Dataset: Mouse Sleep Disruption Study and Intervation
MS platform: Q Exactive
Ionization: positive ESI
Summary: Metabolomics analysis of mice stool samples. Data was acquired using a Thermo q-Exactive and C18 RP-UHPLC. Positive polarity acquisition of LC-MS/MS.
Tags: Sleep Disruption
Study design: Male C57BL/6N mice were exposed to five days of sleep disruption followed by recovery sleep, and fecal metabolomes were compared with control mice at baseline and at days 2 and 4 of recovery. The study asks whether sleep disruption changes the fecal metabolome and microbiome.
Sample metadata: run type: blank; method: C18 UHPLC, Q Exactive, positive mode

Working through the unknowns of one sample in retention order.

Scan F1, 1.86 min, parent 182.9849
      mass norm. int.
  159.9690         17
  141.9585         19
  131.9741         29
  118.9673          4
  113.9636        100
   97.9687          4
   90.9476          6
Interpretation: Reads as inorganic or metal-containing ion.

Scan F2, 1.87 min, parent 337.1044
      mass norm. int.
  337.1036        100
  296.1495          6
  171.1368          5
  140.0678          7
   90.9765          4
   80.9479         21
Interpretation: Composition C18H18NaO5+; not identified further. This ion alone may not settle the call.

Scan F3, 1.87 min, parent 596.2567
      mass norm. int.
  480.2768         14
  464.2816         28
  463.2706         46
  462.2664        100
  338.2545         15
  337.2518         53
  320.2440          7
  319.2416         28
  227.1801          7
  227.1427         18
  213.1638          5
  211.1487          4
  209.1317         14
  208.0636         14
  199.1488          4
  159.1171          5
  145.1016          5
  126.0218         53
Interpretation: Composition C26H46NO10S2+; not identified further.
Peak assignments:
126.0218 C2H8NO3S+
145.1016 C11H13+
159.1171 C12H15+
199.1488 C15H19+
208.0636 C7H14NO4S+
209.1317 C16H17+
211.1487 C16H19+
213.1638 C16H21+
227.1427 C16H19O+
227.1801 C17H23+
319.2416 C24H31+
337.2518 C24H33O+

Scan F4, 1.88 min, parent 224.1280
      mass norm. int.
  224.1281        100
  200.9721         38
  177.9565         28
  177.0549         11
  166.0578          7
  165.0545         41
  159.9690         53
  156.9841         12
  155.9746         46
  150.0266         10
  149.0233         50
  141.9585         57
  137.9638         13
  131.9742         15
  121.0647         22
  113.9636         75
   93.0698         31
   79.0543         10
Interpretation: Composition C12H18NO3+; not identified further. A better scan would help confirm this. Much of the strong signal is not assigned to this ion.

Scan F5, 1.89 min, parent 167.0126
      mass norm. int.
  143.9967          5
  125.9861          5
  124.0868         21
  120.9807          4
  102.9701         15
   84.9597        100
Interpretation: Probably not a sample metabolite as such: calcium adduct ion, CaC5H7N2O2+.

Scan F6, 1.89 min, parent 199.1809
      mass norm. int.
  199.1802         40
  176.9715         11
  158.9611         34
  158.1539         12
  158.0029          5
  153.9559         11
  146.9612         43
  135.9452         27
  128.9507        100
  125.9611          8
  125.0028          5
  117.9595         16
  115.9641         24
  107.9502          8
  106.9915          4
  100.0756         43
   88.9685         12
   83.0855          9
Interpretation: Unassigned.

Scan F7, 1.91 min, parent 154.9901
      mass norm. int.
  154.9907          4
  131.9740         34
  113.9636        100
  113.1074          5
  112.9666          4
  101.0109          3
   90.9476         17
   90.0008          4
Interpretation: Probably not a sample metabolite as such: iron adduct ion, FeC4H7N2O+.

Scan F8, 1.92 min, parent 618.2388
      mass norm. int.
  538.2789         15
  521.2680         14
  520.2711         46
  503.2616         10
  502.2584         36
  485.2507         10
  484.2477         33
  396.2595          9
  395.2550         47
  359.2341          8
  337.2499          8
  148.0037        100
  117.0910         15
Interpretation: [M+Na]+ of C26H45NO10S2; a weak lead is 3-Sulfocholyltaurine, CC(CCC(=O)NCCS(=O)(=O)O)C1CCC2C3C(O)CC4CC(OS(=O)(=O)O)CCC4(C)C3CC(O)C12C or something close to it. Class: Steroids and steroid derivatives.
Peak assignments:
117.0910 C6H13O2+
337.2499 C22H34NaO+
520.2711 C26H43NNaO6S+ (loss of H2O4S)
538.2789 C26H45NNaO7S+ (loss of SO3)
Structure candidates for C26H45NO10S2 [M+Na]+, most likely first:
0.07 3-Sulfocholyltaurine, CC(CCC(=O)NCCS(=O)(=O)O)C1CCC2C3C(O)CC4CC(OS(=O)(=O)O)CCC4(C)C3CC(O)C12C
0.07 CC(CCC(=O)NCCS(=O)(=O)O)C1CCC2C3C(OS(=O)(=O)O)CC4CC(O)CCC4(C)C3CC(O)C12C
0.07 CC(CCC(=O)NCCS(=O)(=O)O)C1CCC2C3C(OS(=O)(=O)O)C(O)C4CC(O)CCC4(C)C3CCC12C
0.79 none of these

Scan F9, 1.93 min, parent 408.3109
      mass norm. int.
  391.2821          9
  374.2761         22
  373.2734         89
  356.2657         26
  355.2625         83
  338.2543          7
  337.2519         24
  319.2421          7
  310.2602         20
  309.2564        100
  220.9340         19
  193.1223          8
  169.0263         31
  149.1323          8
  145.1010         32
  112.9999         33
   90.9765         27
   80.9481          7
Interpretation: Tentatively 12-Ketolithocholic acid, CC(CCC(=O)O)C1CCC2C3CCC4CC(O)CCC4(C)C3CC(=O)C12C (C24H38O4, [M+NH4]+). Class: Steroids and steroid derivatives.
Peak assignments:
145.1010 C11H13+
149.1323 C11H17+
193.1223 C12H17O2+
309.2564 C23H33+ (loss of CH9NO4)
319.2421 C24H31+ (loss of H11NO4)
337.2519 C24H33O+ (loss of H9NO3)
355.2625 C24H35O2+ (loss of 2 H2O + NH3)
373.2734 C24H37O3+ (loss of H2O + NH3)
Structure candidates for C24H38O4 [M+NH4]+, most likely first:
0.55 12-Ketolithocholic acid, CC(CCC(=O)O)C1CCC2C3CCC4CC(O)CCC4(C)C3CC(=O)C12C
0.07 7beta-Hydroxy-12-oxo-5beta-cholan-24-oic Acid, CC(CCC(=O)O)C1CCC2C3C(O)CC4CCCCC4(C)C3CC(=O)C12C
0.06 3a,7k-chenodeoxy-cholic-acid, CC(CCC(=O)O)C1CCC2C3C(=O)CC4CC(O)CCC4(C)C3CCC12C
0.32 none of these

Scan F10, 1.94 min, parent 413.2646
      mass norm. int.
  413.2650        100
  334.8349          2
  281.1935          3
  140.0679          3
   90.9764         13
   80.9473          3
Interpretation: Ion formula probably C24H38NaO4+. This ion alone may not settle the call.

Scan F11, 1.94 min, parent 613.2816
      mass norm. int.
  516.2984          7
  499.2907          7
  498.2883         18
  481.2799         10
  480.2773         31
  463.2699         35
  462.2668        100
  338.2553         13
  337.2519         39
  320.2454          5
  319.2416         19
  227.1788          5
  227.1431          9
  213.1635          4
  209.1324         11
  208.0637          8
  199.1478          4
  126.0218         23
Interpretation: Composition C26H49N2O10S2+; not identified further.

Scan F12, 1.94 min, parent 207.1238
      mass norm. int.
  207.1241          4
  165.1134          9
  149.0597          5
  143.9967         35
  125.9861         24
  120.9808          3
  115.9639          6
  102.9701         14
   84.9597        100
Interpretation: Ion formula probably C10H15N4O+. This ion alone may not settle the call. Much of the strong signal is not assigned to this ion.

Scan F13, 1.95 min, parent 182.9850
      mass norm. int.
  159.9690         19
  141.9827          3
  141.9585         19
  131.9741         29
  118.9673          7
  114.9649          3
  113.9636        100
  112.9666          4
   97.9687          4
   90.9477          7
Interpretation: Reads as inorganic or metal-containing ion.

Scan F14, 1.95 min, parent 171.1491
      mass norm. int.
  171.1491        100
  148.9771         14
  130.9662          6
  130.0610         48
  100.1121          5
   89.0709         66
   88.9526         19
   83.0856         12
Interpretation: Likely formula C9H18N2O ([M+H]+, ion C9H19N2O+).

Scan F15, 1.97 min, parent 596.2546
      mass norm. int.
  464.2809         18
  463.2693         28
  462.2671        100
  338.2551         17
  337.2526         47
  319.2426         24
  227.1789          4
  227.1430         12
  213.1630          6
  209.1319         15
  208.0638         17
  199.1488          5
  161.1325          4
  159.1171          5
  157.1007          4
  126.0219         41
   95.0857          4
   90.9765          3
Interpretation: Composition C26H46NO10S2+; not identified further. Class: Steroids and steroid derivatives.
Peak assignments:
126.0219 C2H8NO3S+
157.1007 C12H13+
159.1171 C12H15+
199.1488 C15H19+
208.0638 C7H14NO4S+
209.1319 C16H17+
213.1630 C16H21+
227.1430 C16H19O+
227.1789 C17H23+
319.2426 C24H31+
337.2526 C24H33O+
